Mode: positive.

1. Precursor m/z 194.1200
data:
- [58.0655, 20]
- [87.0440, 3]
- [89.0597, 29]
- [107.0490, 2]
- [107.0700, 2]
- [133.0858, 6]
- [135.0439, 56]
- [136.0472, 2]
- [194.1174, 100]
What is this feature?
Ion C11H16NO2+, likely [M+H]+ of C11H15NO2; structure open. tR 2.3 min.
Possible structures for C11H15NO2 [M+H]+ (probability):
  Butyl 4-aminobenzoate, CCCCOC(=O)c1ccc(N)cc1: 20%
  pentyl pyridine-4-carboxylate, CCCCCOC(=O)c1ccncc1: 4%
  not listed: 76%

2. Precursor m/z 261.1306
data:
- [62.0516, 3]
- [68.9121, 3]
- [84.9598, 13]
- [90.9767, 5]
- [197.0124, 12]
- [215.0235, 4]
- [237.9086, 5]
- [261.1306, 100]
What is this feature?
Composition C10H22NaO6+; not identified further. Another ion of the same compound would help confirm this. tR 2.3 min.

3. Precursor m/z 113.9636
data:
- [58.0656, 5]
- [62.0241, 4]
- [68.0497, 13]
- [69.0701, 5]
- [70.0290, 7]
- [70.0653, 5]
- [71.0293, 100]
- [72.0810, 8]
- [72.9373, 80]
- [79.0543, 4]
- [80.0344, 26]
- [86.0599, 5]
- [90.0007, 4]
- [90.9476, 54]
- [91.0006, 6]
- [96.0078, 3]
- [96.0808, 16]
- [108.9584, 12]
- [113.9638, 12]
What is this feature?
Probably not a sample metabolite as such: iron adduct ion, FeC2H4NO+. A better scan would help confirm this. tR 2.3 min.

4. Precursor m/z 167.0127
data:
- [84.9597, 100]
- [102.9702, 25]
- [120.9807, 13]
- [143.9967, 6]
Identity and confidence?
Likely inorganic or metal-containing ion. tR 2.4 min.

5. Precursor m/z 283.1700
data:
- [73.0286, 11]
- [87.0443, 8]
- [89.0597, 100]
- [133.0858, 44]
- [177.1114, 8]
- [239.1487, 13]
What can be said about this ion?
Low-mass fragments fit 89.0597 C4H9O2+, 87.0443 C4H7O2+, 73.0286 C3H5O2+. tR 2.4 min.

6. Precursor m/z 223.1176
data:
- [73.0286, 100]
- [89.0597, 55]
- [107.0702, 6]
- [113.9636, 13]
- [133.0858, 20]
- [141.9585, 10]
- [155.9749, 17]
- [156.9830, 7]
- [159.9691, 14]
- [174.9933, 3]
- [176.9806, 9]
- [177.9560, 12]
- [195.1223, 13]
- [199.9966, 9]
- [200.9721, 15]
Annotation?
Precursor loses CO to 195.1223. [M+H]+ of C9H18O6; best candidate, uncertain: 2-[2-[2-(2-hydroxyethoxy)ethoxy]ethoxy]ethyl formate, O=COCCOCCOCCOCCO. Class: Carboxylic acids and derivatives. tR 2.4 min.
Possible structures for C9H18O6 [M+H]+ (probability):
  2-[2-[2-(2-hydroxyethoxy)ethoxy]ethoxy]ethyl formate, O=COCCOCCOCCOCCO: 51%
  not listed: 49%

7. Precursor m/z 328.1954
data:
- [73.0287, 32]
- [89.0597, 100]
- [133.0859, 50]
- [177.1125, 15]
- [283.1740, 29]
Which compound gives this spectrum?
Precursor loses CH3NO to 283.1740. [M+NH4]+ of C13H26O8, probably O=COCCOCCOCCOCCOCCOCCO. Class: Carboxylic acids and derivatives. tR 2.4 min.
Possible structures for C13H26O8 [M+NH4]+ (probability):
  O=COCCOCCOCCOCCOCCOCCO: 75%
  not listed: 25%

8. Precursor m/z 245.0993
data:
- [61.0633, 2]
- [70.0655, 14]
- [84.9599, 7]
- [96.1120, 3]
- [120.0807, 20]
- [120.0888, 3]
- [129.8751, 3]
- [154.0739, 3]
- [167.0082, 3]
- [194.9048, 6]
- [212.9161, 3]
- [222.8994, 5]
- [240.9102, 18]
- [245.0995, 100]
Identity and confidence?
Low-mass fragments fit 120.0807 C8H10N+, 70.0655 C4H8N+. tR 2.4 min.

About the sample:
Acquired on: Q Exactive
Study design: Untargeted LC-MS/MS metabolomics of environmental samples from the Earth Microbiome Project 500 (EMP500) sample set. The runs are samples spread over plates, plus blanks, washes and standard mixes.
Run type: blank
Method: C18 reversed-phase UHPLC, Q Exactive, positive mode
Title: EMP 500 Metabolomics
